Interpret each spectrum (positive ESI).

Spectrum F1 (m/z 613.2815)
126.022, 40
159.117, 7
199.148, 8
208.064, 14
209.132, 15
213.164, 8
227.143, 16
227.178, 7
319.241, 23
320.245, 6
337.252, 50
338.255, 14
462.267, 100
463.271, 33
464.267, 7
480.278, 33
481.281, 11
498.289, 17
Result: Tentatively 3-Sulfocholyltaurine, CC(CCC(=O)NCCS(=O)(=O)O)C1CCC2C3C(O)CC4CC(OS(=O)(=O)O)CCC4(C)C3CC(O)C12C or a related isomer (C26H45NO10S2, [M+NH4]+). Observed at 3.4 min.
Possible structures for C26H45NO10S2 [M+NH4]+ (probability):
0.28 3-Sulfocholyltaurine, CC(CCC(=O)NCCS(=O)(=O)O)C1CCC2C3C(O)CC4CC(OS(=O)(=O)O)CCC4(C)C3CC(O)C12C
0.14 CC(CCC(=O)NCCS(=O)(=O)O)C1CCC2C3C(OS(=O)(=O)O)CC4CC(O)CCC4(C)C3CC(O)C12C
0.03 CC(CCC(=O)NCCS(=O)(=O)O)C1CCC2C3C(O)CC4CC(O)CCC4(C)C3CC(OS(=O)(=O)O)C12C (in silico)
0.55 not listed
Assigned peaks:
126.022 = C2H8NO3S+
159.117 = C12H15+
199.148 = C15H19+
208.064 = C7H14NO4S+
213.164 = C16H21+
227.143 = C16H19O+
227.178 = C17H23+
462.267 = C22H40NO9+
498.289 = C23H48NO6S2+

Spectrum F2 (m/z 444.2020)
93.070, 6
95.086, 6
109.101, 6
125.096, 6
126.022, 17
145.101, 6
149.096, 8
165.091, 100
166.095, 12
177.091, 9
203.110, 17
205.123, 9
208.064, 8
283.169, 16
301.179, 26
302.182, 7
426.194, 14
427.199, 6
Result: Losses from the precursor: H2O to 426.194. Low-mass fragments fit 145.101 C11H13+, 109.101 C8H13+, 95.086 C7H11+, 93.070 C7H9+. No confident formula. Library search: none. Observed at 3.4 min.

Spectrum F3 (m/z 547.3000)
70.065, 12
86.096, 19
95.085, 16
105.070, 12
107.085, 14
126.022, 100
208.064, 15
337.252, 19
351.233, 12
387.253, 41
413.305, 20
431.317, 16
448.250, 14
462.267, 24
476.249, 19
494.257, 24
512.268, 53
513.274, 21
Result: Low-mass fragments fit 107.085 C8H11+, 105.070 C8H9+, 95.085 C7H11+, 86.096 C5H12N+, 70.065 C4H8N+. No confident formula. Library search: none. Observed at 3.4 min.

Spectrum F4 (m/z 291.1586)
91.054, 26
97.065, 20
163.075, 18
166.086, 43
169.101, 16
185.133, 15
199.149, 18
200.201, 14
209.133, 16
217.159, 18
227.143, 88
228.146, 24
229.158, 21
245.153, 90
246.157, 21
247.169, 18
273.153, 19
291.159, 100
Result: C17H23O4+; most likely C17H22O4 as [M+H]+. No structure assigned. Observed at 3.4 min.
Assigned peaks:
91.054 = C7H7+
97.065 = C6H9O+
163.075 = C10H11O2+
169.101 = C13H13+
185.133 = C14H17+
199.149 = C15H19+ (loss of C2H4O4)
209.133 = C16H17+ (loss of CH6O4)
217.159 = C15H21O+ (loss of C2H2O3)
227.143 = C16H19O+ (loss of CH2O2 + H2O)
229.158 = C16H21O+ (loss of CH2O3)
245.153 = C16H21O2+ (loss of CH2O2)
247.169 = C16H23O2+ (loss of CO2)
291.159 = C17H23O4+ (precursor)

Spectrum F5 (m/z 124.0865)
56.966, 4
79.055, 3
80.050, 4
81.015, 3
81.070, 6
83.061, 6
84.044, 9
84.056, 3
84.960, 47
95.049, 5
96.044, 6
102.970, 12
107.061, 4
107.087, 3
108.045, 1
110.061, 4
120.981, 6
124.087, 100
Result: Ion formula probably C6H10N3+. Observed at 3.4 min.

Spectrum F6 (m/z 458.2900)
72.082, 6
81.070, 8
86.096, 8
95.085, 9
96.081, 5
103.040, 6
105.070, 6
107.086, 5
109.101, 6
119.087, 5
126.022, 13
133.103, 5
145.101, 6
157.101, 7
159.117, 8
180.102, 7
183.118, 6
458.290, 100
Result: Ion formula probably C27H40NO5+. This scan alone may not settle the call. Observed at 3.4 min.
Assigned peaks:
72.082 = C4H10N+
81.070 = C6H9+
86.096 = C5H12N+
95.085 = C7H11+
96.081 = C6H10N+
103.040 = C4H7O3+
105.070 = C8H9+
107.086 = C8H11+
109.101 = C8H13+
145.101 = C11H13+
157.101 = C12H13+
159.117 = C12H15+
180.102 = C10H14NO2+
183.118 = C14H15+
458.290 = C27H40NO5+ (precursor)

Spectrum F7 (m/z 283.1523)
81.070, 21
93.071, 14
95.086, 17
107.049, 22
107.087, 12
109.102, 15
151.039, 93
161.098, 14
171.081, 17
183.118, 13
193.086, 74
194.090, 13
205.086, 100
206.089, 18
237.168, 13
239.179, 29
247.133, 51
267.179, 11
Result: Losses from the precursor: 2 H2O to 247.133. Low-mass fragments fit 109.102 C8H13+, 107.087 C8H11+, 95.086 C7H11+, 93.071 C7H9+, 81.070 C6H9+. No confident formula. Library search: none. Observed at 3.4 min.

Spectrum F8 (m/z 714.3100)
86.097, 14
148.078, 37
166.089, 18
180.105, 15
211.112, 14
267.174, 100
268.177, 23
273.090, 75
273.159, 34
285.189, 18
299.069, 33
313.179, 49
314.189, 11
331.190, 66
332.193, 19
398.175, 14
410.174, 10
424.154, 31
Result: Low-mass fragments fit 86.097 C5H12N+. No confident formula. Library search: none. Observed at 3.4 min.

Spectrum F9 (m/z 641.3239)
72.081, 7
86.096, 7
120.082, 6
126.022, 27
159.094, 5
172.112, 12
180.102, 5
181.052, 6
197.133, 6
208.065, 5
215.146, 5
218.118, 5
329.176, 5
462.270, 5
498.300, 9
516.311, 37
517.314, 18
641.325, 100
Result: Ion formula probably C32H45N6O8+. This spectrum alone may not be enough to confirm it. Observed at 3.4 min.
Assigned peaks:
72.081 = C4H10N+
86.096 = C5H12N+
172.112 = C12H14N+
180.102 = C10H14NO2+
181.052 = C12H7NO+•
197.133 = C15H17+
208.065 = C13H8N2O+•
218.118 = C13H16NO2+
462.270 = C23H36N5O5+
641.325 = C32H45N6O8+ (precursor)

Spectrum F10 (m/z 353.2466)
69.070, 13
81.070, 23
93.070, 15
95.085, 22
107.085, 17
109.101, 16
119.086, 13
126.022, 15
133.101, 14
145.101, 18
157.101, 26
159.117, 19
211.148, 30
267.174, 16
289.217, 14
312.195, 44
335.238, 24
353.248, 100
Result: Ion formula probably C24H33O2+. Observed at 3.5 min.
Assigned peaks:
69.070 = C5H9+
81.070 = C6H9+
93.070 = C7H9+
95.085 = C7H11+
107.085 = C8H11+
109.101 = C8H13+
119.086 = C9H11+
133.101 = C10H13+
145.101 = C11H13+
157.101 = C12H13+
159.117 = C12H15+
211.148 = C16H19+
267.174 = C19H23O+ (loss of C5H10O)
289.217 = C19H29O2+ (loss of C5H4)
335.238 = C24H31O+ (loss of H2O)
353.248 = C24H33O2+ (precursor)

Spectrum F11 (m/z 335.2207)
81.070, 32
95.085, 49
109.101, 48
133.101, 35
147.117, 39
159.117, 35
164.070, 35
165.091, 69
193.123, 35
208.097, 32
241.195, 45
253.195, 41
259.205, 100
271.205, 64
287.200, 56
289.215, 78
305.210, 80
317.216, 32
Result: C20H31O4+; most likely C20H30O4 as [M+H]+. No structure assigned. Observed at 3.5 min.
Assigned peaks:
81.070 = C6H9+
95.085 = C7H11+
109.101 = C8H13+
133.101 = C10H13+
147.117 = C11H15+
159.117 = C12H15+
165.091 = C10H13O2+
193.123 = C12H17O2+
241.195 = C18H25+ (loss of C2H6O4)
253.195 = C19H25+ (loss of CH6O4)
259.205 = C18H27O+ (loss of C2H4O3)
271.205 = C19H27O+ (loss of CH2O2 + H2O)
287.200 = C19H27O2+ (loss of CH4O2)
289.215 = C19H29O2+ (loss of CH2O2)
305.210 = C19H29O3+ (loss of CH2O)

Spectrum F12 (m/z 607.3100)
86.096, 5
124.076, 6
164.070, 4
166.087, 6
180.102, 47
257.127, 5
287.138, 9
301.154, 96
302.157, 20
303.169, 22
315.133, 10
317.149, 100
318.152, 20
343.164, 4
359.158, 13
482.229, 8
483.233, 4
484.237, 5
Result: C33H43N4O7+; most likely C33H42N4O7 as [M+H]+. No structure assigned. Observed at 3.5 min.
Assigned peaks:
86.096 = C5H12N+
124.076 = C7H10NO+
166.087 = C9H12NO2+
180.102 = C10H14NO2+
257.127 = C15H17N2O2+
287.138 = C16H19N2O3+
301.154 = C17H21N2O3+
303.169 = C17H23N2O3+
315.133 = C17H19N2O4+
317.149 = C17H21N2O4+
482.229 = C26H32N3O6+

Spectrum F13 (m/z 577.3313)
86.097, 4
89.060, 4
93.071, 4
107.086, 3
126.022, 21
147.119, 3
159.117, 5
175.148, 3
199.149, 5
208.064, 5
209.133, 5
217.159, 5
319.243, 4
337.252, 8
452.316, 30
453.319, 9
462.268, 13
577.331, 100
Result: Ion formula probably C31H49N2O6S+. Observed at 3.5 min.
Assigned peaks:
86.097 = C5H12N+
93.071 = C7H9+
107.086 = C8H11+
126.022 = C2H8NO3S+
159.117 = C12H15+
175.148 = C13H19+
199.149 = C15H19+
208.064 = C7H14NO4S+
217.159 = C15H21O+
462.268 = C26H40NO4S+
577.331 = C31H49N2O6S+ (precursor)

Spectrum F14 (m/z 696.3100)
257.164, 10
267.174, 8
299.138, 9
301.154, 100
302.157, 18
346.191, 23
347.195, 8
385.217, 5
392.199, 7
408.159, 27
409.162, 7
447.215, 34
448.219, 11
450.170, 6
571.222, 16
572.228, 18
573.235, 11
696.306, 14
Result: C35H46N5O8S+; most likely C35H45N5O8S as [M+H]+. No structure assigned. Likely class: Tetrapyrroles and derivatives. Observed at 3.5 min.
Assigned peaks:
257.164 = C16H21N2O+
450.170 = C21H28N3O6S+
696.306 = C35H46N5O8S+ (precursor)

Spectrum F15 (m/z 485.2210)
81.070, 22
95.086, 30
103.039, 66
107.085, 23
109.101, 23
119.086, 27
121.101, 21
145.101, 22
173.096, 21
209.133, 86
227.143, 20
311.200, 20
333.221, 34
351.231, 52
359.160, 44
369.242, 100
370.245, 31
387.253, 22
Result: Low-mass fragments fit 145.101 C11H13+, 121.101 C9H13+, 119.086 C9H11+, 109.101 C8H13+, 107.085 C8H11+, 103.039 C4H7O3+, 95.086 C7H11+, 81.070 C6H9+. No confident formula. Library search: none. Observed at 3.5 min.

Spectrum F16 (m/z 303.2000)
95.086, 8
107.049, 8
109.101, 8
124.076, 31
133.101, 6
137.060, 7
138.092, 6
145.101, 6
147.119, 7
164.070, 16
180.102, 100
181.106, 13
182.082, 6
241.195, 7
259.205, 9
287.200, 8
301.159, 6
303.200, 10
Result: Low-mass fragments fit 109.101 C8H13+, 95.086 C7H11+. No confident formula. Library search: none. Observed at 3.6 min.

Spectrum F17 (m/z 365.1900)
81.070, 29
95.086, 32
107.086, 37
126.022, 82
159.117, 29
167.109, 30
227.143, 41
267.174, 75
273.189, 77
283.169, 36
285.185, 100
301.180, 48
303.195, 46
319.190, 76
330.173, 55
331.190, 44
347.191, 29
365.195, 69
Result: Probably not a sample metabolite as such: calcium adduct ion, CaC15H35NO4S+. Observed at 3.6 min.

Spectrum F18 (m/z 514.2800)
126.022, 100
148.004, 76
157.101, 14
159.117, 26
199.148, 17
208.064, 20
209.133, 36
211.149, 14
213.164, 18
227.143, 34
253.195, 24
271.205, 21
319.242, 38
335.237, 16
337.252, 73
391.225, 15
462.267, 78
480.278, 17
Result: Ion formula probably C26H44NO7S+. Observed at 3.6 min.
Assigned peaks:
126.022 = C2H8NO3S+
157.101 = C12H13+
159.117 = C12H15+
199.148 = C15H19+
208.064 = C7H14NO4S+
209.133 = C16H17+
211.149 = C16H19+
213.164 = C16H21+
227.143 = C16H19O+
253.195 = C19H25+
271.205 = C19H27O+
319.242 = C24H31+
335.237 = C24H31O+
337.252 = C24H33O+

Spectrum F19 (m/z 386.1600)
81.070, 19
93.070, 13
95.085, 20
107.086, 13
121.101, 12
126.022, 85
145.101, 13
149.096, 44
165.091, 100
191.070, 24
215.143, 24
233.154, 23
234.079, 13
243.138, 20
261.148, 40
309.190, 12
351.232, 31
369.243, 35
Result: C18H28NO6S+; most likely C18H27NO6S as [M+H]+. No structure assigned. Observed at 3.6 min.
Possible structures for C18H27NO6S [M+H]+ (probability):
0.32 alpha-CEHC taurine, Cc1c(C)c2c(c(C)c1O)CCC(C)(CCC(=O)NCCS(=O)(=O)O)O2
0.68 not listed
Assigned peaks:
81.070 = C6H9+
93.070 = C7H9+
95.085 = C7H11+
107.086 = C8H11+
121.101 = C9H13+
126.022 = C2H8NO3S+
145.101 = C11H13+
149.096 = C10H13O+
165.091 = C10H13O2+
191.070 = C11H11O3+
215.143 = C15H19O+
233.154 = C15H21O2+
234.079 = C9H16NO4S+
243.138 = C16H19O2+
261.148 = C16H21O3+

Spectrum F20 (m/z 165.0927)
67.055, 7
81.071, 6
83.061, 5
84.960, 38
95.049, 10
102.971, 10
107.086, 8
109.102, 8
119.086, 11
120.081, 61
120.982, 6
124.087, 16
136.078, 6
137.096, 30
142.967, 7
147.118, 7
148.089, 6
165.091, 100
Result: Low-mass fragments fit 119.086 C9H11+, 109.102 C8H13+, 107.086 C8H11+, 81.071 C6H9+, 67.055 C5H7+. No confident formula. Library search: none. Observed at 3.6 min.

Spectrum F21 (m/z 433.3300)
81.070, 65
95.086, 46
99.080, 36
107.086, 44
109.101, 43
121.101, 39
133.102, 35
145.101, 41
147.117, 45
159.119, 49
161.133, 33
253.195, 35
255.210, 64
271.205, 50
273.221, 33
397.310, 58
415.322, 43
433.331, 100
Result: Losses from the precursor: H2O to 415.322, 2 H2O to 397.310. Low-mass fragments fit 161.133 C12H17+, 147.117 C11H15+, 145.101 C11H13+, 133.102 C10H13+, 121.101 C9H13+, 109.101 C8H13+, 107.086 C8H11+, 95.086 C7H11+, 81.070 C6H9+. No confident formula. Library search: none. Observed at 3.6 min.

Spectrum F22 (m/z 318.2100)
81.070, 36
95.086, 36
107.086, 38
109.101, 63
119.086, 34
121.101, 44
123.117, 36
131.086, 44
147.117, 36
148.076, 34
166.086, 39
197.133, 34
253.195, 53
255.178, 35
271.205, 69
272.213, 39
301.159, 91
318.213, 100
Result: Low-mass fragments fit 123.117 C9H15+, 109.101 C8H13+, 107.086 C8H11+, 95.086 C7H11+, 81.070 C6H9+. No confident formula. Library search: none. Observed at 3.6 min.

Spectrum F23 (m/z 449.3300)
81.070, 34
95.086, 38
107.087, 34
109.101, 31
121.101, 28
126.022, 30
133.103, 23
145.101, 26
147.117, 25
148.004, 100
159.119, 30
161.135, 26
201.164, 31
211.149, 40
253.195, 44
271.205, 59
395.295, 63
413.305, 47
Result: Ion formula probably C27H45O5+. Observed at 3.6 min.
Assigned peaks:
81.070 = C6H9+
95.086 = C7H11+
107.087 = C8H11+
109.101 = C8H13+
121.101 = C9H13+
145.101 = C11H13+
147.117 = C11H15+
201.164 = C15H21+
211.149 = C16H19+
271.205 = C19H27O+
395.295 = C27H39O2+ (loss of 3 H2O)
413.305 = C27H41O3+ (loss of 2 H2O)

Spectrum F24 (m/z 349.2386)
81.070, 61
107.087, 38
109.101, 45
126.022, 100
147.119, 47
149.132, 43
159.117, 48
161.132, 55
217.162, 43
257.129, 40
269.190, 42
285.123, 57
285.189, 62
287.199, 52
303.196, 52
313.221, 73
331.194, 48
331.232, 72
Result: C21H33O4+; most likely C21H32O4 as [M+H]+. No structure assigned. This scan alone may not settle the call. Observed at 3.6 min.
Possible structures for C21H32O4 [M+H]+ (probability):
0.43 Alfadolone, CC12CC(=O)C3C(CCC4CC(O)CCC43C)C1CCC2C(=O)CO
0.08 CC(=O)C1(O)CCC2C3CCC4CC(O)CCC4(C)C3C(=O)CC21C
0.06 CC1(O)OC2OC3CC24C(CCC14)C1CCC2CC(O)CCC2(C)C31
0.43 not listed
Assigned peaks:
81.070 = C6H9+
109.101 = C8H13+
149.132 = C11H17+
159.117 = C12H15+
161.132 = C12H17+
269.190 = C19H25O+ (loss of C2H8O3)
287.199 = C19H27O2+ (loss of C2H6O2)
303.196 = C19H27O3+ (loss of C2H6O)

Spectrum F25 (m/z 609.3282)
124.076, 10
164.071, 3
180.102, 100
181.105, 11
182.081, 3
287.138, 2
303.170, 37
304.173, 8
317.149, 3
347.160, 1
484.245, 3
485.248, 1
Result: C33H45N4O7+; most likely C33H44N4O7 as [M+H]+. No structure assigned. Observed at 3.7 min.
Possible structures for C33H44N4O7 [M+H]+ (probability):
0.30 CCC1=C(C)C(Cc2[nH]c(Cc3[nH]c(CC4NC(=O)C(C)=C4CCO)c(C)c3CCC(=O)O)c(CCC(=O)O)c2C)NC1=O
0.04 CC=C1C(=O)NC(Cc2[nH]c(Cc3[nH]c(=CC4NC(=O)C(C)C4CC)c(=CO)c3CCC(=O)O)c(CCC(=O)O)c2C)C1C
0.04 CCC1C(=O)NC(Cc2[nH]c(Cc3[nH]c(C=C4NC(=O)C(C)C4CC)c(C)c3CCC(=O)O)c(CCC(=O)O)c2C)C1=CO
0.62 not listed
Assigned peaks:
124.076 = C7H10NO+
180.102 = C10H14NO2+
303.170 = C17H23N2O3+

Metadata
Source: Mus musculus
Instrument: Q Exactive
Genotype: Ldlr knockout
Material: feces
Method: RPLC positive mode Q Exactive
Treatment: intermittent hypoxia and hypercapnia
Medium: high-fat diet
Time: age 15.5 weeks
Health: obstructive sleep apnea model
Data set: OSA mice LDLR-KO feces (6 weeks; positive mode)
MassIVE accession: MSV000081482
